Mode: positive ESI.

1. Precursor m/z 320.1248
274.115/71
189.072/65
188.070/999 <C11H10NO2+ (C4H8N2O3 lost)>
171.099/237
170.060/197 <C11H8NO+ (C4H10N2O4 lost)>
169.075/64
160.096/62
159.093/203
158.082/77 <C7H12NO3+ (C8H6N2O2 lost)>
146.061/526
144.080/109 <C10H10N+ (C5H8N2O5 lost)>
143.046/78 <C5H7N2O3+ (C10H11NO2 lost)>
132.080/117
130.065/250 <C9H8N+ (C6H10N2O5 lost)>
What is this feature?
Best ion formula, uncertain: C15H18N3O5+. This spectrum alone may not be enough to confirm it. Retention 1.8 min.

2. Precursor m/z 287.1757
287.175/339 <C17H23N2O2+ precursor>
165.105/37
106.072/114
105.070/999 <C8H9+ (C9H14N2O2 lost)>
103.056/108
Which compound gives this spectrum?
Ion C17H23N2O2+, likely [M+H]+ of C17H22N2O2; structure open. Retention 2.3 min.

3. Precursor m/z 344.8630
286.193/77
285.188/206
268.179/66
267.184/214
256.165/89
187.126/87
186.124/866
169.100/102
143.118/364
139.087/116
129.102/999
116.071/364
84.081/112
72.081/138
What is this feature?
Small ions: 143.118 C7H15N2O+, 139.087 C7H11N2O+, 116.071 C5H10NO2+, 84.081 C5H10N+, 72.081 C4H10N+. No confident formula. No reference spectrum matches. Retention 3.3 min.

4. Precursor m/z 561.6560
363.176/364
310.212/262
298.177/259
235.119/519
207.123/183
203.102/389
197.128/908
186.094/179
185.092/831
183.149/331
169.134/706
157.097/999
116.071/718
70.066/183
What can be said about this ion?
Small ions: 169.134 C9H17N2O+, 116.071 C5H10NO2+, 70.066 C4H8N+. Often a marker: 70.066 (proline immonium); isomers are possible. No confident formula. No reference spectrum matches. Retention 3.7 min.

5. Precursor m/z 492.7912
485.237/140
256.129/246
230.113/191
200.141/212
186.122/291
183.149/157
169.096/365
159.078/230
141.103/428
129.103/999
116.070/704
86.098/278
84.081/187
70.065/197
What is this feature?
Small ions: 141.103 C7H13N2O+, 129.103 C6H13N2O+, 84.081 C5H10N+, 70.065 C4H8N+. Often a marker: 84.081 (lysine or pipecolate immonium), 70.065 (proline immonium); isomers are possible. No confident formula. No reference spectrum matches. Retention 3.7 min.

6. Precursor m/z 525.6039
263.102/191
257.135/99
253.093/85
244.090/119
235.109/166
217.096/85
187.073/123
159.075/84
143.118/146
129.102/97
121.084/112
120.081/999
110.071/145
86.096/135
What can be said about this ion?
Small ions: 143.118 C7H15N2O+, 120.081 C8H10N+, 110.071 C5H8N3+, 86.096 C5H12N+. Often a marker: 120.081 (phenylalanine immonium); isomers are possible. No confident formula. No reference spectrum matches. Retention 3.9 min.

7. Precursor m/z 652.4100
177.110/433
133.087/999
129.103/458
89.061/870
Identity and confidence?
[M+NH4]+ of C28H58O15, probably HO-PEG14-OH, OCCOCCOCCOCCOCCOCCOCCOCCOCCOCCOCCOCCOCCOCCO. Much of the strong signal is not assigned to this ion. Retention 4.0 min.

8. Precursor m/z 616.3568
616.359/303 <C29H56NNaO9P+ precursor>
558.287/512
558.019/164
557.285/698 <C26H47NaO9P+ (C3H9N lost)>
540.008/494
477.990/214
475.989/176
434.297/308
433.295/999
411.310/265
331.949/179
184.073/456
146.981/139 <C2H5NaO4P+>
What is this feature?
Tentatively the lipid PC 21:1;O (C29H56NO9P, [M+Na]+). Retention 7.4 min.

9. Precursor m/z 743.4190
384.206/161
383.204/999 <C18H32NaO7+>
327.145/41 <C16H23O7+>
184.074/231
What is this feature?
[2M+Na]+ of C18H32O7, probably Tributyl citrate, CCCCOC(=O)CC(O)(CC(=O)OCCCC)C(=O)OCCCC. Another ion of the same compound would help confirm this. Retention 7.5 min.

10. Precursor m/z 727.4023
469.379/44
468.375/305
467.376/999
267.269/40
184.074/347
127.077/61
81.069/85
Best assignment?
Ranked ion formulas (unconfirmed): C36H59N2O13+, score 0.09. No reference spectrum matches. Retention 7.9 min.

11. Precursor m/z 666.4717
666.475/54 <C34H69NO9P+ precursor>
483.398/58 <C29H56O3P+ (C5H13NO6 lost)>
482.392/227
481.390/745 <C29H53O5+ (C5H16NO4P lost)>
228.123/47 <C11H18NO4+>
185.077/74
184.073/999 <C5H15NO4P+>
141.089/54
95.088/60
Which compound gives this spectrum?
Ion C34H69NO9P+, likely [M+H]+ of C34H68NO9P; structure open. Retention 8.2 min.

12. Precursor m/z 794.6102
794.607/114 <C46H85NO7P+ precursor>
792.583/46
739.492/35
736.460/49
735.459/78
612.470/42
611.473/109
606.558/40 <C35H77NO4P+ (C11H8O3 lost)>
235.084/42
184.074/999 <C5H15NO4P+>
146.983/45
Best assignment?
Ion C46H85NO7P+, likely [M+H]+ of C46H84NO7P; structure open. Class: Glycerophospholipids. A better scan would help confirm this. Retention 9.6 min.

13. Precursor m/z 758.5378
429.207/44 <C21H34O7P+>
367.249/110 <C21H35O5+>
293.210/49 <C18H29O3+>
185.079/58
184.074/999 <C5H15NO4P+>
Identity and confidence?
Tentatively the lipid PE 36:3;O (C41H76NO9P, [M+H]+). Retention 10.0 min.

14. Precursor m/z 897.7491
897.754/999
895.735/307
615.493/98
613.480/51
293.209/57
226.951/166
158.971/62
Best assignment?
Composition C55H102NaO7+; not identified further. Retention 12.6 min.

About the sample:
Source given for the study: food metagenome
Acquired on: maXis
Material: beef
Method: C18 reversed-phase UHPLC, maXis Impact, positive mode
Extract: ethanol
Title: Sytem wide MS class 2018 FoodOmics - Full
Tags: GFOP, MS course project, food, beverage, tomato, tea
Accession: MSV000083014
